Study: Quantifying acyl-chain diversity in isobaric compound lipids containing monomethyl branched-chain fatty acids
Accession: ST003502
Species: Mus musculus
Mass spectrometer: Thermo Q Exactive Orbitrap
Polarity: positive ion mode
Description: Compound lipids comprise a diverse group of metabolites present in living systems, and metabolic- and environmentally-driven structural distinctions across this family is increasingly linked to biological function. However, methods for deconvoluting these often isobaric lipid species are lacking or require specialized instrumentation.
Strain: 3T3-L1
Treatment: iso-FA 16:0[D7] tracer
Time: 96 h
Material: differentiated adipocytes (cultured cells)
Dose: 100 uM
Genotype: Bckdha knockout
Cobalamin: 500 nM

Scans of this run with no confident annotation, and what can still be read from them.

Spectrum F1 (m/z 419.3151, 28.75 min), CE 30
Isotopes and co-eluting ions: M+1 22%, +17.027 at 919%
57.0700 42 C4H9+
71.0853 96 C5H11+
85.1010 50 C6H13+
92.0108 11
147.9718 7
149.0227 100 C8H5O3+
280.7759 7
-> C26H43O4+; most likely C26H42O4 as [M+H]+. No structure assigned. Likely class: Benzene and substituted derivatives. (p = 0.98).
Structure candidates for C26H42O4 [M+H]+, most likely first: Diisononyl phthalate, CC(C)CCCCCCOC(=O)c1ccccc1C(=O)OCCCCCCC(C)C 0.30; Bis(3,5,5-trimethylhexyl) phthalate, CC(CCOC(=O)c1ccccc1C(=O)OCCC(C)CC(C)(C)C)CC(C)(C)C 0.05; bis(2,4-dimethylheptyl) benzene-1,2-dicarboxylate, CCCC(C)CC(C)COC(=O)c1ccccc1C(=O)OCC(C)CC(C)CCC 0.03; not listed 0.62

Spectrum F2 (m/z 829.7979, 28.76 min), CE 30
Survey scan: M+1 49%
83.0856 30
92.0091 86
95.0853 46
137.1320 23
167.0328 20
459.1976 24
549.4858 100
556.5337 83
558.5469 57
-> By mass alone: 137.1320 C10H17+, 95.0853 C7H11+, 83.0856 C6H11+. Formula: undetermined. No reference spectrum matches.

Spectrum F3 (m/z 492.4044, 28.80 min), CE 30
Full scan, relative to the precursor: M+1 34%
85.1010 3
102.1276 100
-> Tentative composition C30H54NO4+. (p = 0.81)

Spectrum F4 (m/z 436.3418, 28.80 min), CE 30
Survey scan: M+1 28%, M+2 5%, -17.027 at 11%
57.0700 10 C4H9+
71.0854 15 C5H11+
149.0226 100 C8H5O3+
167.0333 13 C8H7O4+
-> C26H46NO4+; most likely C26H42O4 as [M+NH4]+. No structure assigned. Likely class: Benzene and substituted derivatives. (p = 0.93).
Structure candidates for C26H42O4 [M+NH4]+, most likely first: Dinonyl phthalate, CCCCCCCCCOC(=O)c1ccccc1C(=O)OCCCCCCCCC 0.11; Octyl decyl phthalate, CCCCCCCCCCOC(=O)c1ccccc1C(=O)OCCCCCCCC 0.05; 1-O-heptyl 2-O-undecyl benzene-1,2-dicarboxylate, CCCCCCCCCCCOC(=O)c1ccccc1C(=O)OCCCCCCC 0.04; bis(2-ethylheptyl) benzene-1,2-dicarboxylate, CCCCCC(CC)COC(=O)c1ccccc1C(=O)OCC(CC)CCCCC 0.03; not listed 0.77

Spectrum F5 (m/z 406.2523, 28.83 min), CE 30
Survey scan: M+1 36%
91.0538 1 C7H7+
119.0854 2 C9H11+
196.1122 3 C14H14N+
391.2239 1
406.2512 100 C30H32N+ (precursor)
-> [M+H]+ of C30H31N, probably diAMS, CC(C)(c1ccccc1)c1ccc(Nc2ccc(C(C)(C)c3ccccc3)cc2)cc1. Likely class: Benzene and substituted derivatives. (p = 0.85).
Structure candidates for C30H31N [M+H]+, most likely first: diAMS, CC(C)(c1ccccc1)c1ccc(Nc2ccc(C(C)(C)c3ccccc3)cc2)cc1 0.85; not listed 0.15

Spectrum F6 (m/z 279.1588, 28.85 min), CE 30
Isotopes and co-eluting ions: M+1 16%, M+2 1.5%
57.0700 5 C4H9+
71.0854 6 C5H11+
149.0230 100 C8H5O3+ (C8H18O lost)
167.0335 4 C8H7O4+ (C8H16 lost)
-> Tentatively MEHP, CCCCC(CC)COC(=O)c1ccccc1C(=O)O (C16H22O4, [M+H]+). Likely class: Benzene and substituted derivatives. (p = 0.67).
Structure candidates for C16H22O4 [M+H]+, most likely first: MEHP, CCCCC(CC)COC(=O)c1ccccc1C(=O)O 0.67; Octyl hydrogen phthalate, CCCCCCCCOC(=O)c1ccccc1C(=O)O 0.04; not listed 0.29

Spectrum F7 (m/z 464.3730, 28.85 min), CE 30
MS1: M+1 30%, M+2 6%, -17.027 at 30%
74.0964 100 C4H12N+
-> Tentative composition C28H50NO4+. (p = 0.78)

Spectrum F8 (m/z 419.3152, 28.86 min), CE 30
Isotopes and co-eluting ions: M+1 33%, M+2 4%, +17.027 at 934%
57.0700 57 C4H9+
71.0854 100 C5H11+
85.1010 62 C6H13+
92.0109 11
107.8968 9
149.0229 95 C8H5O3+
271.7839 10
-> C26H43O4+; most likely C26H42O4 as [M+H]+. No structure assigned. Likely class: Benzene and substituted derivatives. (p = 0.97).
Structure candidates for C26H42O4 [M+H]+, most likely first: Diisononyl phthalate, CC(C)CCCCCCOC(=O)c1ccccc1C(=O)OCCCCCCC(C)C 0.30; Bis(3,5,5-trimethylhexyl) phthalate, CC(CCOC(=O)c1ccccc1C(=O)OCCC(C)CC(C)(C)C)CC(C)(C)C 0.05; bis(2,4-dimethylheptyl) benzene-1,2-dicarboxylate, CCCC(C)CC(C)COC(=O)c1ccccc1C(=O)OCC(C)CC(C)CCC 0.03; not listed 0.62

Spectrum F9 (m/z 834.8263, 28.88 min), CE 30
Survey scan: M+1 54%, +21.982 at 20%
71.0851 7 C5H11+
83.0852 6 C6H11+
88.1119 11 C5H14N+
92.0099 8
242.0428 7
252.9756 8
282.2459 7
282.9614 6
283.2619 100 C18H35O2+
311.2943 38 C20H39O2+
410.7698 7
547.4698 23
549.4872 15
550.5538 13 C36H72NO2+
561.4965 7
563.5004 38
578.5859 18 C38H76NO2+
834.8286 29 C54H108NO4+ (precursor)
-> Tentative composition C54H108NO4+. A better scan would help confirm this. (p = 0.81)

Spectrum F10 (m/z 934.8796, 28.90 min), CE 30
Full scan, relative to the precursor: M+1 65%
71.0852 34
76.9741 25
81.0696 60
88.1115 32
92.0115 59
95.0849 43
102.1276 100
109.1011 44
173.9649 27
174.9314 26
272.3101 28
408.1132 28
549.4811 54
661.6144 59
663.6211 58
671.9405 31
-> Composition C59H116NO6+; not identified further.

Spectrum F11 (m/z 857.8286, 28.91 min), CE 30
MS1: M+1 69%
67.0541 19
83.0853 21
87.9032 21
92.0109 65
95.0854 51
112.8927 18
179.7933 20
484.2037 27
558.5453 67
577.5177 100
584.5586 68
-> By mass alone: 95.0854 C7H11+, 83.0853 C6H11+, 67.0541 C5H7+. Formula: undetermined. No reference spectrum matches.

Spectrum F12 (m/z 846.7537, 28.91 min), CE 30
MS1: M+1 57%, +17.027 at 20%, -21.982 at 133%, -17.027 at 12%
67.0543 48 C5H7+
69.0698 42 C5H9+
81.0699 47 C6H9+
83.0854 42 C6H11+
95.0850 43 C7H11+
97.1012 37 C7H13+
109.1010 35 C8H13+
121.1007 40 C9H13+
122.9048 29
135.1167 62 C10H15+
149.1319 35 C11H17+
195.9600 26
348.7963 31
381.0498 27
547.4716 36 C35H63O4+
575.4987 100
-> Composition C53H100NO6+; not identified further. Likely class: Glycerolipids. (p = 0.99)

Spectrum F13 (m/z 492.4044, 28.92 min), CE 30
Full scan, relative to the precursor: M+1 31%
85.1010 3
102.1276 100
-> Tentative composition C30H54NO4+. (p = 0.81)

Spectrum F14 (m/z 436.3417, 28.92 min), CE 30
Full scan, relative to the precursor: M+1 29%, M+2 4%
57.0700 10 C4H9+
71.0854 15 C5H11+
149.0230 100 C8H5O3+
167.0332 15 C8H7O4+
-> C26H46NO4+; most likely C26H42O4 as [M+NH4]+. No structure assigned. Likely class: Benzene and substituted derivatives. (p = 0.93).
Structure candidates for C26H42O4 [M+NH4]+, most likely first: Dinonyl phthalate, CCCCCCCCCOC(=O)c1ccccc1C(=O)OCCCCCCCCC 0.11; Octyl decyl phthalate, CCCCCCCCCCOC(=O)c1ccccc1C(=O)OCCCCCCCC 0.05; 1-O-heptyl 2-O-undecyl benzene-1,2-dicarboxylate, CCCCCCCCCCCOC(=O)c1ccccc1C(=O)OCCCCCCC 0.04; bis(2-ethylheptyl) benzene-1,2-dicarboxylate, CCCCCC(CC)COC(=O)c1ccccc1C(=O)OCC(CC)CCCCC 0.03; not listed 0.77

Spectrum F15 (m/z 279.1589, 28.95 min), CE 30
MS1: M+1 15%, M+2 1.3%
57.0700 6 C4H9+
71.0854 6 C5H11+
149.0231 100 C8H5O3+ (C8H18O lost)
167.0337 4
-> Tentatively MEHP, CCCCC(CC)COC(=O)c1ccccc1C(=O)O (C16H22O4, [M+H]+). Likely class: Benzene and substituted derivatives. (p = 0.67).
Structure candidates for C16H22O4 [M+H]+, most likely first: MEHP, CCCCC(CC)COC(=O)c1ccccc1C(=O)O 0.67; Octyl hydrogen phthalate, CCCCCCCCOC(=O)c1ccccc1C(=O)O 0.04; not listed 0.29
